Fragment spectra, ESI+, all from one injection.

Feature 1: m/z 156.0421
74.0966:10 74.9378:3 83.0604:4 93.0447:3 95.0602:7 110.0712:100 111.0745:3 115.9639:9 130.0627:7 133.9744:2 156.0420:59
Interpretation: Likely inorganic or metal-containing ion. This scan alone may not settle the call. Estimated probability 0.78. RT 14 s.

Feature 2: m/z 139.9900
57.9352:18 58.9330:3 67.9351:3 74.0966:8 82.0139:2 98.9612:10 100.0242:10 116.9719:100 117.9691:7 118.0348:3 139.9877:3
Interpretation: Likely inorganic or metal-containing ion. Estimated probability 0.80. RT 13 s.

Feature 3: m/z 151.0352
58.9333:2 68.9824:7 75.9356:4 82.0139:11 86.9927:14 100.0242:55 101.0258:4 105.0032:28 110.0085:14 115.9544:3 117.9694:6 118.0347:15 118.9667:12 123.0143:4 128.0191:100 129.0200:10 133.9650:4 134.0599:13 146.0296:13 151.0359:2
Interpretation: Reads as magnesium adduct ion (MgC5H7N2O2+). Estimated probability 0.79. RT 14 s.

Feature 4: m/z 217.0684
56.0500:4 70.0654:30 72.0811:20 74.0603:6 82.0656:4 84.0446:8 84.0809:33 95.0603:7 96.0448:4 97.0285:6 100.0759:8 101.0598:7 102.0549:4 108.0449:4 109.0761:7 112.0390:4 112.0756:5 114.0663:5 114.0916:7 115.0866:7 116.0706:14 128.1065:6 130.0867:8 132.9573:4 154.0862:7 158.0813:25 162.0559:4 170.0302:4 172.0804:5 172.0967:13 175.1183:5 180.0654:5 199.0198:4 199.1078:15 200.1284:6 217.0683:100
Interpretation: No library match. No formula scored well. By mass alone: 114.0663 C4H8N3O+, 112.0756 C6H10NO+, 112.0390 C5H6NO2+, 109.0761 C6H9N2+, 108.0449 C6H6NO+, 101.0598 C5H9O2+, 96.0448 C5H6NO+, 95.0603 C5H7N2+, 84.0446 C4H6NO+, 82.0656 C5H8N+, 74.0603 C3H8NO+, 70.0654 C4H8N+, 56.0500 C3H6N+. Commonly read as 84.0446 (glutamate or glutamine fragment), 70.0654 (proline immonium), though other structures fit. RT 19 s.

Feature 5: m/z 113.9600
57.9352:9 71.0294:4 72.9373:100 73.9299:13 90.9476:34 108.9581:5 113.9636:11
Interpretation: Likely inorganic or metal-containing ion. Estimated probability 0.80. RT 13 s.

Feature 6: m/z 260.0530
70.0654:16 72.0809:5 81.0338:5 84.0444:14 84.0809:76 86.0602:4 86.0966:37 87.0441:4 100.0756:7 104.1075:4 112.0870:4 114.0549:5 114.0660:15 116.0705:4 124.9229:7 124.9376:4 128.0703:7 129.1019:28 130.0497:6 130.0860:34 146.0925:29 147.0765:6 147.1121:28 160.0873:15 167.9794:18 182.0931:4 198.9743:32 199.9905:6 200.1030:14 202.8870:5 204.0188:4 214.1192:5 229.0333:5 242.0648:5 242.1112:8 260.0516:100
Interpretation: Tentative composition C11H11NNaO5+. This ion alone may not settle the call. RT 17 s.

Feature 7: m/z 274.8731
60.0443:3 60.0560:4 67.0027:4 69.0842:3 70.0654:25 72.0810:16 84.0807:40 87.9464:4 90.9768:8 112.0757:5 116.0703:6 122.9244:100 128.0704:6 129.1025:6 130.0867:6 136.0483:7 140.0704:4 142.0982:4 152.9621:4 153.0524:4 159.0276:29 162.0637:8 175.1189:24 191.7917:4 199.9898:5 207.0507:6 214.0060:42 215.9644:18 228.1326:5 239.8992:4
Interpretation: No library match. No formula scored well. By mass alone: 72.0810 C4H10N+, 70.0654 C4H8N+. Commonly read as 70.0654 (proline immonium), though other structures fit. RT 16 s.

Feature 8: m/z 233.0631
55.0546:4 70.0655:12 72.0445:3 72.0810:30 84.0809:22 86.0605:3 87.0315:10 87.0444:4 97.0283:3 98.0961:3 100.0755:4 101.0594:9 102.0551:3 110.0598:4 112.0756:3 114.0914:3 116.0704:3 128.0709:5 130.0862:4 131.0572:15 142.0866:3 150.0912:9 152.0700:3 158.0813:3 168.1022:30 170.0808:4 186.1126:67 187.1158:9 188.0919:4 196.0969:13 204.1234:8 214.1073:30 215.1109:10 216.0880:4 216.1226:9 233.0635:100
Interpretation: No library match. No formula scored well. By mass alone: 128.0709 C6H10NO2+, 110.0598 C6H8NO+, 101.0594 C5H9O2+, 87.0444 C4H7O2+, 70.0655 C4H8N+, 55.0546 C4H7+. Commonly read as 70.0655 (proline immonium), though other structures fit. RT 19 s.

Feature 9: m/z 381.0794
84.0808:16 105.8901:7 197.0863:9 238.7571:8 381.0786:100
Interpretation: Likely inorganic or metal-containing ion. This scan alone may not settle the call. Estimated probability 0.78. RT 17 s.

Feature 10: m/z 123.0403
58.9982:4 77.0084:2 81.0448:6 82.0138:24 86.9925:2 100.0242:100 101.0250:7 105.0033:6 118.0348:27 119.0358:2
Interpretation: Reads as magnesium adduct ion (MgC4H7N2O+). Estimated probability 0.89. RT 14 s.

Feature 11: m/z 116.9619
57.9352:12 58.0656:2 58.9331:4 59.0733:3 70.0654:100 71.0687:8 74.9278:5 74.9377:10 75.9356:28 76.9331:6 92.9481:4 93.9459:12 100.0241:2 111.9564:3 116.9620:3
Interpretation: Likely inorganic or metal-containing ion. This scan alone may not settle the call. Estimated probability 0.78. RT 15 s.

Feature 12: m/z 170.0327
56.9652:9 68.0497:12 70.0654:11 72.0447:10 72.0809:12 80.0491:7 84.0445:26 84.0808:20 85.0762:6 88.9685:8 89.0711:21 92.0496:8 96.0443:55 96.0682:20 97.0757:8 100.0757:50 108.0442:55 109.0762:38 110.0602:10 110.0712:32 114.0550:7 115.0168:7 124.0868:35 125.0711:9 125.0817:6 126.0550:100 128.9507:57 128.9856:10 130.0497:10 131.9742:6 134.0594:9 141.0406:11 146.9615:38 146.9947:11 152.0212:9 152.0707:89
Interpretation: Likely inorganic or metal-containing ion. This scan alone may not settle the call. Estimated probability 0.78. RT 19 s.

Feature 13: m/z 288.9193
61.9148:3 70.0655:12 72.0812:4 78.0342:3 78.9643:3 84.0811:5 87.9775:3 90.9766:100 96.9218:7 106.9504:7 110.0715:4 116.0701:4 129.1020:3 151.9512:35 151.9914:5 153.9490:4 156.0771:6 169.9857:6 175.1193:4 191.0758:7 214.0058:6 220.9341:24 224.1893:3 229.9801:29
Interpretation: Likely inorganic or metal-containing ion. Estimated probability 0.80. RT 15 s.

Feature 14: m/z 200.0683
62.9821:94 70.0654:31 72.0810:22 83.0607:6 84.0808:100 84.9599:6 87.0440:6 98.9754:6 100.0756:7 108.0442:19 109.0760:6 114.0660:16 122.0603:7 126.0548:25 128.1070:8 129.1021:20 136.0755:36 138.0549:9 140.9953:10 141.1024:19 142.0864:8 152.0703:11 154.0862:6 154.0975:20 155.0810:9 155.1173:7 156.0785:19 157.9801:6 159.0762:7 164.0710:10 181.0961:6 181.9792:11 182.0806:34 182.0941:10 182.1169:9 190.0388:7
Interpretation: Ion formula C7H15KNO3+; adduct and structure open. This ion alone may not settle the call. RT 16 s.

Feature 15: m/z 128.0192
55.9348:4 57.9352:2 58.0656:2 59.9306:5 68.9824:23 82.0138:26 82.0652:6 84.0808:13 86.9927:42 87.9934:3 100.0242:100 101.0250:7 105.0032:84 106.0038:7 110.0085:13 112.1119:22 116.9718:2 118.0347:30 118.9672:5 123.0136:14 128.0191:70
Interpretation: Reads as magnesium adduct ion (MgC3H6NO3+). Estimated probability 0.73. RT 14 s.

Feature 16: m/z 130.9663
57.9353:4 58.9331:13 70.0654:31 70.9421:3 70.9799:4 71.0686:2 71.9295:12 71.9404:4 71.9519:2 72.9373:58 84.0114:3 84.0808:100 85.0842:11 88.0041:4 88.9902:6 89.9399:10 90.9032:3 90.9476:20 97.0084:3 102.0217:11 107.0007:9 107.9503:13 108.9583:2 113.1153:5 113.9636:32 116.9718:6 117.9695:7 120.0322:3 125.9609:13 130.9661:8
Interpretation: Reads as iron adduct ion (FeC2H5NO2+). Estimated probability 0.97. RT 13 s.

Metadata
Sample origin: Rattus norvegicus
MS platform: Q Exactive
Preparation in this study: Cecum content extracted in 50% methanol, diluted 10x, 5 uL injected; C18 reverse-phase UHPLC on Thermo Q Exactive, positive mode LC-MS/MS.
Extract: 50% MeOH
Method: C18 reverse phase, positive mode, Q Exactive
Material: cecum
Setting: site MI
Data set: CMI - SEED - Cecum Metabolomics
Keywords: rat, cecum, SEED, CMI
Accession: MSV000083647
